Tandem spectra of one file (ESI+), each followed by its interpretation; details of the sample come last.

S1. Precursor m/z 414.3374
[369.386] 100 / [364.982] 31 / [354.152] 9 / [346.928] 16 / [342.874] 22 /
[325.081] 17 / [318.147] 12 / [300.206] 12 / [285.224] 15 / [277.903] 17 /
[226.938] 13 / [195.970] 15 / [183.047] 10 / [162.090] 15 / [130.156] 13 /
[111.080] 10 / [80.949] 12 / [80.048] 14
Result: Best ion formula, uncertain: C27H44NO2+. Much of the strong signal is not assigned to this ion. It comes off at 14.6 min.

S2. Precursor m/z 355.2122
[337.201] 7 <C17H30NaO5+> / [337.167] 3 / [323.183] 100 <C16H28NaO5+> / [323.149] 9 / [300.897] 6 /
[273.997] 8 / [262.117] 6 / [228.099] 6 / [207.089] 3 / [202.042] 6 /
[200.999] 3 / [188.917] 4 / [177.022] 5 / [169.082] 4 / [161.043] 7 <C4H10NaO5+> /
[85.064] 5 <C5H9O+> / [71.087] 7 <C5H11+> / [60.078] 4
Result: Best ion formula, uncertain: C17H32NaO6+. A better scan would help confirm this. It comes off at 14.2 min.

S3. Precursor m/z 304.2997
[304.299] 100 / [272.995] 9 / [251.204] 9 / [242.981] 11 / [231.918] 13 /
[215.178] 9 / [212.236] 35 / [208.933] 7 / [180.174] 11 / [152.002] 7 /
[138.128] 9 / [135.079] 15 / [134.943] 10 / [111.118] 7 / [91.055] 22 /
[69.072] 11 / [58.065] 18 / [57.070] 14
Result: Best ion formula, uncertain: C21H38N+. It comes off at 14.5 min.

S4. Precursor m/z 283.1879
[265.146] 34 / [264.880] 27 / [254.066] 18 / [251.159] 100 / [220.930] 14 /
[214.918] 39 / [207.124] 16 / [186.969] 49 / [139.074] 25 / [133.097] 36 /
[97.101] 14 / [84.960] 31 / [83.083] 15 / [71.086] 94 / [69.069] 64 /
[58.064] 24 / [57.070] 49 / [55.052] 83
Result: No confident match or formula. It comes off at 14.5 min.

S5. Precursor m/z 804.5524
[804.548] 100 <C44H80NNaO8P+ (precursor)> / [797.722] 22 / [783.371] 9 / [745.477] 89 <C41H71NaO8P+> / [690.910] 21 /
[621.483] 51 / [599.502] 13 / [497.930] 21 / [417.220] 16 / [286.068] 9 /
[213.088] 10 / [146.982] 40 <C2H5NaO4P+> / [103.058] 11 / [86.096] 37 <C5H12N+> / [74.059] 12 /
[73.027] 16 <C3H5O2+> / [72.080] 13 <C4H10N+> / [70.065] 17 <C4H8N+>
Result: C44H80NNaO8P+; most likely C44H80NO8P as [M+Na]+. No structure assigned. Likely class: Glycerophospholipids. It comes off at 14.6 min.

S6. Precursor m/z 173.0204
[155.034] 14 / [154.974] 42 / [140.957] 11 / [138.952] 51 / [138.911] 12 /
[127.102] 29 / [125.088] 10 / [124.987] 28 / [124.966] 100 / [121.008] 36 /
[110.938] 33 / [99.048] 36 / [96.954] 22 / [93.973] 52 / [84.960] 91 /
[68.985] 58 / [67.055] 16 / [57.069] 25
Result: Unknown. It comes off at 14.1 min.

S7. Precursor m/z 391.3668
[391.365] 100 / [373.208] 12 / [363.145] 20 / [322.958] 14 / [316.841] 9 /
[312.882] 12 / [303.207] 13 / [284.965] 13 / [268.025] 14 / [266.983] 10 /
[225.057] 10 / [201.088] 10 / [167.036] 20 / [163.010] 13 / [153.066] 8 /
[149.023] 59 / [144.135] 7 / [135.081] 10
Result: Composition C23H48N2NaO+; not identified further. This ion alone may not settle the call. It comes off at 14.2 min.

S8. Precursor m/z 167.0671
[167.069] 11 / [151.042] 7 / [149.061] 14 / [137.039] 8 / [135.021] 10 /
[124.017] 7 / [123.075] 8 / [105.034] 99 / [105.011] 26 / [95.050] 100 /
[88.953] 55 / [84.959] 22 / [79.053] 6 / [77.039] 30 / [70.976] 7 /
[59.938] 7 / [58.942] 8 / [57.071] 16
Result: Best ion formula, uncertain: C7H12NaO3+. It comes off at 14.2 min.

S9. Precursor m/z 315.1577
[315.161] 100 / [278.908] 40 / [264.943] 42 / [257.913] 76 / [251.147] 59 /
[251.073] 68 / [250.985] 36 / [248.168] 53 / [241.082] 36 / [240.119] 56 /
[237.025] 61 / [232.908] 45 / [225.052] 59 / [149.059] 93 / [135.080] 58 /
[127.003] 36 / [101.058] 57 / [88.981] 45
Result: Unassigned. It comes off at 14.6 min.

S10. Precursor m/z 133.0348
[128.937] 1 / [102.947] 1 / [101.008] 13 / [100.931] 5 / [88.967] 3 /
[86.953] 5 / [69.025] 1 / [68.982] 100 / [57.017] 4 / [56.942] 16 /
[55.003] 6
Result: Probably not a sample metabolite as such: magnesium adduct ion, MgC3H9O4+. It comes off at 14.5 min.

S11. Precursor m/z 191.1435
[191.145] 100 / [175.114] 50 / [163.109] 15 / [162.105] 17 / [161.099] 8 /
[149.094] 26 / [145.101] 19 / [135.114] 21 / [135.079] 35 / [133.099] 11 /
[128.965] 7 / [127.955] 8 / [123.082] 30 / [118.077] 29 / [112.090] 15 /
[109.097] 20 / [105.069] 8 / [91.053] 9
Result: C13H19O+; most likely C13H18O as [M+H]+. No structure assigned. It comes off at 14.6 min.

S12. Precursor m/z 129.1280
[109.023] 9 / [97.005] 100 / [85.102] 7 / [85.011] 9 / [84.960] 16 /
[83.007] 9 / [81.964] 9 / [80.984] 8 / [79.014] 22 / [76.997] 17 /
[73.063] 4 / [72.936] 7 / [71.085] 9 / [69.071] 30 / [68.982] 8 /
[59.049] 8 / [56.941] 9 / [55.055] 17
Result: C8H17O+; most likely C8H16O as [M+H]+. No structure assigned. Much of the strong signal is not assigned to this ion. It comes off at 14.4 min.

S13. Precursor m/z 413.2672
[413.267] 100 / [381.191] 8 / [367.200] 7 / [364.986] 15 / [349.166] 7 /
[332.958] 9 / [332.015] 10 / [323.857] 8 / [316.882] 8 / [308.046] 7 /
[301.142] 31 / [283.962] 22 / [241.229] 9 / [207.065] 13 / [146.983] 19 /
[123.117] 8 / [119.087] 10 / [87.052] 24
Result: Best ion formula, uncertain: C24H38NaO4+. It comes off at 14.3 min.

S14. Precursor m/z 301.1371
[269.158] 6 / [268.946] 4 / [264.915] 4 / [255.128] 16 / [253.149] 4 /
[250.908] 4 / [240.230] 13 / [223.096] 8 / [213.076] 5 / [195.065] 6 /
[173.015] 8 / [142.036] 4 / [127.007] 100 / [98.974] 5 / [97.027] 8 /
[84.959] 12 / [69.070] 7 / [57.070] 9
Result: Unassigned. It comes off at 14.3 min.

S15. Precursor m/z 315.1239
[283.077] 7 / [283.045] 7 / [279.133] 6 / [264.947] 6 / [262.192] 5 /
[237.121] 7 / [213.003] 10 / [195.178] 6 / [188.916] 7 / [170.009] 6 /
[159.120] 6 / [152.887] 6 / [149.060] 100 <C9H9O2+> / [147.939] 6 / [121.104] 9 /
[105.036] 11 / [90.976] 13 / [69.072] 12
Result: [M+H]+ of C18H18O5; a weak lead is Diethylene glycol dibenzoate, O=C(OCCOCCOC(=O)c1ccccc1)c1ccccc1 or something close to it. It comes off at 14.3 min.
Structure candidates for C18H18O5 [M+H]+, most likely first: Diethylene glycol dibenzoate, O=C(OCCOCCOC(=O)c1ccccc1)c1ccccc1, p=43% | none of these, p=57%

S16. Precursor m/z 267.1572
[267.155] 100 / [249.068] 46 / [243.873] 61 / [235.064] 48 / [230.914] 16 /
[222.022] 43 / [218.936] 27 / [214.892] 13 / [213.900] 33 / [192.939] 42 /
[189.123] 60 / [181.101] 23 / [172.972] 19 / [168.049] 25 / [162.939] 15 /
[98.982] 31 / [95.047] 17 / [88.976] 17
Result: Best ion formula, uncertain: C13H24NaO4+. This ion alone may not settle the call. Much of the strong signal is not assigned to this ion. It comes off at 14.4 min.

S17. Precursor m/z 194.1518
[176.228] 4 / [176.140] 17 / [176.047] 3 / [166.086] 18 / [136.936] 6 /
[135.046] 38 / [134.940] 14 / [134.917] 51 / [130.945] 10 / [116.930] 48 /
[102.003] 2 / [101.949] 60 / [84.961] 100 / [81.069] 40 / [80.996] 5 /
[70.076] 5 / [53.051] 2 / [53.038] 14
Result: Composition C10H21NNaO+; not identified further. This ion alone may not settle the call. Much of the strong signal is not assigned to this ion. It comes off at 14.5 min.

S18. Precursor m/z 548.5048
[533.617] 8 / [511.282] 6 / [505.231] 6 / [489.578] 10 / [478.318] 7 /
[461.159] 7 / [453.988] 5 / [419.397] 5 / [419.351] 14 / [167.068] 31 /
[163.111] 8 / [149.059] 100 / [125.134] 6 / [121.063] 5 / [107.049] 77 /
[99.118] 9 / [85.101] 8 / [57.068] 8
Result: Unknown. It comes off at 14.4 min.

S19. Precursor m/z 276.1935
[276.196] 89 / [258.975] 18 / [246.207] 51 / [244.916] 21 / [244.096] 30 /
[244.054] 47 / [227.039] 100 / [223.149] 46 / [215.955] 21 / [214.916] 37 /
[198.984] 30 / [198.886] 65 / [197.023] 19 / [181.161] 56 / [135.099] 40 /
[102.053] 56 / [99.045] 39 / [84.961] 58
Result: Composition C15H27NNaO2+; not identified further. This ion alone may not settle the call. Much of the strong signal is not assigned to this ion. It comes off at 14.6 min.

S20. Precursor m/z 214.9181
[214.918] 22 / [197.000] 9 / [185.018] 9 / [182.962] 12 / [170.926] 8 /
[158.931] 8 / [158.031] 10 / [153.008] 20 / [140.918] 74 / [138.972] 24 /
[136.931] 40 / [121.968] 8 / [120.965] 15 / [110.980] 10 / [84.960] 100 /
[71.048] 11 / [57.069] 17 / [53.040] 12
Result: Losses from the precursor: C2H2O3 to 140.918. It comes off at 14.4 min.

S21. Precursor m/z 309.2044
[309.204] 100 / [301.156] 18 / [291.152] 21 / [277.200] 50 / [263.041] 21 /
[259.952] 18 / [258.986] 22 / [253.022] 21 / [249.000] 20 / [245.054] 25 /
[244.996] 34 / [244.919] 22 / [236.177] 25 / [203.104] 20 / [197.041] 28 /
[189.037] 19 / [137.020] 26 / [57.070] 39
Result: Unknown. It comes off at 14.3 min.

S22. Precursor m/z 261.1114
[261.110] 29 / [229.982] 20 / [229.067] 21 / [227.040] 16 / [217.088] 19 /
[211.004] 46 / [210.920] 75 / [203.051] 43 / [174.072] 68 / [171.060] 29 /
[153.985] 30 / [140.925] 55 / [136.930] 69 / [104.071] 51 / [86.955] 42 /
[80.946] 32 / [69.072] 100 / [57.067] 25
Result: Unknown. It comes off at 14.2 min.

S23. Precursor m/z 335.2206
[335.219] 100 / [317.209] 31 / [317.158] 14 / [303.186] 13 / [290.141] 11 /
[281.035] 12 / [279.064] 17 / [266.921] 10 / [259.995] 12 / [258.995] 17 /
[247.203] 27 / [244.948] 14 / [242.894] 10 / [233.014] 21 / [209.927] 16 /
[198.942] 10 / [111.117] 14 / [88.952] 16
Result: Losses from the precursor: H2O to 317.209. It comes off at 14.3 min.

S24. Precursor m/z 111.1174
[92.999] 21 / [92.928] 4 / [82.959] 21 / [69.069] 100 <C5H9+> / [67.055] 6 <C5H7+> /
[62.988] 21 / [57.070] 26 <C4H9+> / [56.963] 25
Result: C8H15+; most likely C8H16O as [M+H-H2O]+. No structure assigned. A better scan would help confirm this. It comes off at 14.4 min.
Structure candidates for C8H16O [M+H-H2O]+, most likely first: Octanal, CCCCCCCC=O, p=20% | 1-Octen-3-ol, C=CC(O)CCCCC, p=10% | 2-Octanone, CCCCCCC(C)=O, p=5% | none of these, p=65%

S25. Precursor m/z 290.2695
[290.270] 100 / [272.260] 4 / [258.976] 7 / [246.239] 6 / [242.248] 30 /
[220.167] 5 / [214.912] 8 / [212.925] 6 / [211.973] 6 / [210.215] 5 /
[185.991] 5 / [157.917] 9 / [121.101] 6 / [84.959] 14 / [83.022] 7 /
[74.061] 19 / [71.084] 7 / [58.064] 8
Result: C16H36NO3+; most likely C16H35NO3 as [M+H]+. No structure assigned. It comes off at 14.4 min.

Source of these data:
MS platform: 6545 Q-TOF LC/MS
Sample: run type: blank
Project: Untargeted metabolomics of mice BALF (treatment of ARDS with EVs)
